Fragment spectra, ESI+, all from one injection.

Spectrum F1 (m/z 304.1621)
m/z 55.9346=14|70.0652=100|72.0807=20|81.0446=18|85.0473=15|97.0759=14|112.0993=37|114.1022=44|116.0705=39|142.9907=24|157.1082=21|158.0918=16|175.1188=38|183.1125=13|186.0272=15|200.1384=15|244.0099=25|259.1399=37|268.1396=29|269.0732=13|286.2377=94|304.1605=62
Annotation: Ion C11H22N5O5+, likely [M+H]+ of C11H21N5O5; structure open. Estimated probability 0.81.
Assigned peaks: 304.1605 C11H22N5O5+ precursor; 268.1396 C11H18N5O3+; 259.1399 C10H19N4O4+; 200.1384 C9H18N3O2+; 186.0272 C6H6N2O5+•; 183.1125 C9H15N2O2+; 175.1188 C6H15N4O2+; 158.0918 C6H12N3O2+; 157.1082 C6H13N4O+; 116.0705 C5H10NO2+; 114.1022 C5H12N3+; 97.0759 C5H9N2+; 81.0446 C4H5N2+; 72.0807 C4H10N+; 70.0652 C4H8N+
Possible structures for C11H21N5O5 [M+H]+ (probability): 21% NC(N)=NCCCC(N)C(=O)OC(=O)CCC(N)C(=O)O; 4% gamma-Glutamylarginine, N=C(N)NCCCC(NC(=O)CCC(N)C(=O)O)C(=O)O; 75% not listed

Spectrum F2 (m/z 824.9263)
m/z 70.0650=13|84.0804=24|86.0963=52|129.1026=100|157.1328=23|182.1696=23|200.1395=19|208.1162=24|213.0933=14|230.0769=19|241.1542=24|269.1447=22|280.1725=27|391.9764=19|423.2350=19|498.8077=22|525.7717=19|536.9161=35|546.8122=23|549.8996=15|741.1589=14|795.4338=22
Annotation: Small ions: 129.1026 C6H13N2O+, 86.0963 C5H12N+, 84.0804 C5H10N+, 70.0650 C4H8N+. Commonly read as 86.0963 (leucine or isoleucine immonium), 84.0804 (lysine or pipecolate immonium), though other structures fit.

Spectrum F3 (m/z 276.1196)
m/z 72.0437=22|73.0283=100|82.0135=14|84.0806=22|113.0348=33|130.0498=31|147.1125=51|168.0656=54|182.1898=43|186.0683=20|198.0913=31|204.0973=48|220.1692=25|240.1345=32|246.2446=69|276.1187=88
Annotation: Small ions: 168.0656 C8H10NO3+, 147.1125 C6H15N2O2+, 130.0498 C5H8NO3+, 113.0348 C4H5N2O2+, 84.0806 C5H10N+, 73.0283 C3H5O2+, 72.0437 C3H6NO+. Commonly read as 84.0806 (lysine or pipecolate immonium), though other structures fit.

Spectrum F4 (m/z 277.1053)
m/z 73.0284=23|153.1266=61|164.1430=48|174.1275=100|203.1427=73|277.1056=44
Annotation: Small ions: 73.0284 C3H5O2+.

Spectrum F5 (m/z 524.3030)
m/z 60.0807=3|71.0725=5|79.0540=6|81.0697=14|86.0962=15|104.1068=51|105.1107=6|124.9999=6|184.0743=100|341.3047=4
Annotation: Small ions: 104.1068 C5H14NO+, 86.0962 C5H12N+, 81.0697 C6H9+, 79.0540 C6H7+. Commonly read as 104.1068 (choline), though other structures fit.

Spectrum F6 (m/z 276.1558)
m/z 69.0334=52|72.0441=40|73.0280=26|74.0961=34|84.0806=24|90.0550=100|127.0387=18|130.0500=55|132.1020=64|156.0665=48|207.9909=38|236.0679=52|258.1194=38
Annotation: Small ions: 132.1020 C6H14NO2+, 130.0500 C5H8NO3+, 90.0550 C3H8NO2+, 84.0806 C5H10N+, 74.0961 C4H12N+, 73.0280 C3H5O2+, 72.0441 C3H6NO+, 69.0334 C4H5O+. Commonly read as 84.0806 (lysine or pipecolate immonium), though other structures fit.

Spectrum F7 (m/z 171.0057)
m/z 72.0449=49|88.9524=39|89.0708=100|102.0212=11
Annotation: Tentative composition C3H8O6P+.

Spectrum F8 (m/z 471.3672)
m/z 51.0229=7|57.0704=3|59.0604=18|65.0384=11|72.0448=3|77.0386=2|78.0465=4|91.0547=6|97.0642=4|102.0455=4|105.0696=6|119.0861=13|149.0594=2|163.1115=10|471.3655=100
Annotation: Small ions: 119.0861 C9H11+, 105.0696 C8H9+, 91.0547 C7H7+, 77.0386 C6H5+, 72.0448 C3H6NO+, 65.0384 C5H5+, 59.0604 C2H7N2+, 57.0704 C4H9+, 51.0229 C4H3+. Commonly read as 91.0547 (benzyl or tropylium), though other structures fit.

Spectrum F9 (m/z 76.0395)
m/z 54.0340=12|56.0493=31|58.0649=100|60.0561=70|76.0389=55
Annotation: Tentative composition C2H6NO2+.

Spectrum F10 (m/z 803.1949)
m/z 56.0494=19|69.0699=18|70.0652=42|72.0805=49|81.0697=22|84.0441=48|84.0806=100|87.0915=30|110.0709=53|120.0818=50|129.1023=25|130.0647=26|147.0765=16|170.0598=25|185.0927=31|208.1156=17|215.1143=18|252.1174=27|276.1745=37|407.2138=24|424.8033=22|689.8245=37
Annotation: Small ions: 147.0765 C5H11N2O3+, 130.0647 C9H8N+, 129.1023 C6H13N2O+, 110.0709 C5H8N3+, 87.0915 C4H11N2+, 84.0806 C5H10N+, 84.0441 C4H6NO+, 81.0697 C6H9+, 72.0805 C4H10N+, 70.0652 C4H8N+, 69.0699 C5H9+, 56.0494 C3H6N+. Commonly read as 130.0647 (indole methylene), 110.0709 (histidine immonium), 84.0806 (lysine or pipecolate immonium), though other structures fit.

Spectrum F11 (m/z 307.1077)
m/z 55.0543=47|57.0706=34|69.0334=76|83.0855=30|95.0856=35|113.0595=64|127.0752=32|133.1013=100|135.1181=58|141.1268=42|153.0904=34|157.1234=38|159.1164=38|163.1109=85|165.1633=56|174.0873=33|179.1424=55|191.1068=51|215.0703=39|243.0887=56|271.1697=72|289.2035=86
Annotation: Small ions: 174.0873 C6H12N3O3+, 159.1164 C12H15+, 133.1013 C10H13+, 127.0752 C7H11O2+, 113.0595 C6H9O2+, 95.0856 C7H11+, 83.0855 C6H11+, 69.0334 C4H5O+, 57.0706 C4H9+, 55.0543 C4H7+.

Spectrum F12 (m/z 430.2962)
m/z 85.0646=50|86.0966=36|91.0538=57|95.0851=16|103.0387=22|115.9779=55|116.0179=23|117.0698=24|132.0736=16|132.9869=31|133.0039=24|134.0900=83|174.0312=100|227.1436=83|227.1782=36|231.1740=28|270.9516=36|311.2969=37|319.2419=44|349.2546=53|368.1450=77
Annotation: Small ions: 117.0698 C9H9+, 103.0387 C4H7O3+, 95.0851 C7H11+, 91.0538 C7H7+, 86.0966 C5H12N+, 85.0646 C5H9O+. Commonly read as 91.0538 (benzyl or tropylium), 86.0966 (leucine or isoleucine immonium), though other structures fit.

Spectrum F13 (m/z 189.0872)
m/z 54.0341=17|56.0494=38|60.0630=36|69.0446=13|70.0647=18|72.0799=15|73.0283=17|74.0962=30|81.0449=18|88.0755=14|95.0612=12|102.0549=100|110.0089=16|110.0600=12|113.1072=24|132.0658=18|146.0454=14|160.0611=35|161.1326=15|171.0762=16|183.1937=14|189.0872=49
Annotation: Ion C7H13N2O4+, likely [M+H]+ of C7H12N2O4; structure open. Estimated probability 0.84.
Assigned peaks: 189.0872 C7H13N2O4+ precursor; 171.0762 C7H11N2O3+; 160.0611 C6H10NO4+; 146.0454 C5H8NO4+; 132.0658 C5H10NO3+; 110.0600 C6H8NO+; 102.0549 C4H8NO2+; 95.0612 C5H7N2+; 88.0755 C4H10NO+; 81.0449 C4H5N2+; 74.0962 C4H12N+; 73.0283 C3H5O2+; 72.0799 C4H10N+; 70.0647 C4H8N+; 69.0446 C3H5N2+; 56.0494 C3H6N+; 54.0341 C3H4N+

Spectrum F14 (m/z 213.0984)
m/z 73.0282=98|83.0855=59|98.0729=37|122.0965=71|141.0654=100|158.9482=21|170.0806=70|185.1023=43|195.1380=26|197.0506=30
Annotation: Precursor loses CO to 185.1023. Small ions: 141.0654 C6H9N2O2+, 122.0965 C8H12N+, 83.0855 C6H11+.

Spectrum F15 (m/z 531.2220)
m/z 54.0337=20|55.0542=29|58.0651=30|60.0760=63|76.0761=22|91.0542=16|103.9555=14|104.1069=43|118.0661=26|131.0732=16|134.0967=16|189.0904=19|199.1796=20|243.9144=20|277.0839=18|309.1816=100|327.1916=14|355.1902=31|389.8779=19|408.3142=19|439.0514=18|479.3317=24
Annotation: Precursor loses C6H8O6 to 355.1902. Small ions: 134.0967 C9H12N+, 104.1069 C5H14NO+, 91.0542 C7H7+, 76.0761 C3H10NO+, 58.0651 C3H8N+, 55.0542 C4H7+, 54.0337 C3H4N+. Commonly read as 104.1069 (choline), 91.0542 (benzyl or tropylium), though other structures fit.

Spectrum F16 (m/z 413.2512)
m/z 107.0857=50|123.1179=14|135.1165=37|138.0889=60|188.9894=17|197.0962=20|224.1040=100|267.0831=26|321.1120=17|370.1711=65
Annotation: Small ions: 135.1165 C10H15+, 107.0857 C8H11+.

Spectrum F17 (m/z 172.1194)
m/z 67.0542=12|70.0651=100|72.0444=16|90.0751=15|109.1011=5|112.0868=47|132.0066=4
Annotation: Tentative formulas, best first: C6H14N5O+ (75% of fragment height). Top candidate: [M+H]+ of C6H13N5O. If C6H14N5O+: fragments: 112.0868 C5H10N3+, 72.0444 C3H6NO+, 70.0651 C4H8N+.

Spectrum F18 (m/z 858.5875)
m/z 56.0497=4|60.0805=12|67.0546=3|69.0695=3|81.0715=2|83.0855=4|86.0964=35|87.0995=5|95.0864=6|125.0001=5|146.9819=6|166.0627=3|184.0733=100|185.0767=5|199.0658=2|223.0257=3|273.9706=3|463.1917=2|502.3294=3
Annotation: Tentative composition C46H85NO11P+. Likely class: Glycerophospholipids. Estimated probability 0.80.
Assigned peaks: 184.0733 C5H15NO4P+; 125.0001 C2H6O4P+; 95.0864 C7H11+; 86.0964 C5H12N+; 60.0805 C3H10N+

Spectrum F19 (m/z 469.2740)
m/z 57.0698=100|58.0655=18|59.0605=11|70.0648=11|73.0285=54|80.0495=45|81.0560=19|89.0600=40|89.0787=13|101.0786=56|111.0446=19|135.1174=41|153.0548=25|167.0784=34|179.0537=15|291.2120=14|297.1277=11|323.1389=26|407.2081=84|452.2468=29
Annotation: Precursor loses NH3 to 452.2468. Small ions: 153.0548 C8H9O3+, 135.1174 C10H15+, 111.0446 C6H7O2+, 89.0600 C4H9O2+, 80.0495 C5H6N+, 73.0285 C3H5O2+, 70.0648 C4H8N+, 59.0605 C2H7N2+, 58.0655 C3H8N+, 57.0698 C4H9+. Commonly read as 89.0600 (polyethylene glycol unit), though other structures fit.

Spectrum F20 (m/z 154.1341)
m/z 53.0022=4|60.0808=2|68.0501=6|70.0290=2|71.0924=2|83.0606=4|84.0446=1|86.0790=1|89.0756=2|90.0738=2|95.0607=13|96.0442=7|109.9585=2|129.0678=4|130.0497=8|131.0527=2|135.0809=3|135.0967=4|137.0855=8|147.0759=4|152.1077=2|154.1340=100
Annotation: Ion C8H16N3+, likely [M+H]+ of C8H15N3; structure open.

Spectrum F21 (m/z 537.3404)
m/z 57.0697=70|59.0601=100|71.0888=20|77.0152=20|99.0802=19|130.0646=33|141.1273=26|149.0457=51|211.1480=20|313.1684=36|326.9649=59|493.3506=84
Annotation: Precursor loses CO2 to 493.3506. Small ions: 149.0457 C6H5N4O+, 141.1273 C9H17O+, 130.0646 C9H8N+, 99.0802 C6H11O+, 59.0601 C2H7N2+, 57.0697 C4H9+. Commonly read as 130.0646 (indole methylene), though other structures fit. Tentative formulas, best first: C26H45N6O6+ (78% of fragment height).

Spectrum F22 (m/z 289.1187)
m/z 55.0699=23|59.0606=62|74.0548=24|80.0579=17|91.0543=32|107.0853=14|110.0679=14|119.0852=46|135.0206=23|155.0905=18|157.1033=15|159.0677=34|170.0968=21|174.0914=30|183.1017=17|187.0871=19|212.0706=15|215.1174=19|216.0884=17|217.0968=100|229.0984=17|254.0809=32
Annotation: Ion C15H17N2O4+, likely [M+H]+ of C15H16N2O4; structure open. Estimated probability 0.81.
Assigned peaks: 254.0809 C15H12NO3+; 217.0968 C12H13N2O2+; 216.0884 C12H12N2O2+•; 215.1174 C13H15N2O+; 212.0706 C13H10NO2+; 187.0871 C11H11N2O+; 174.0914 C11H12NO+; 170.0968 C12H12N+; 159.0677 C10H9NO+•; 119.0852 C9H11+; 107.0853 C8H11+; 91.0543 C7H7+; 59.0606 C2H7N2+
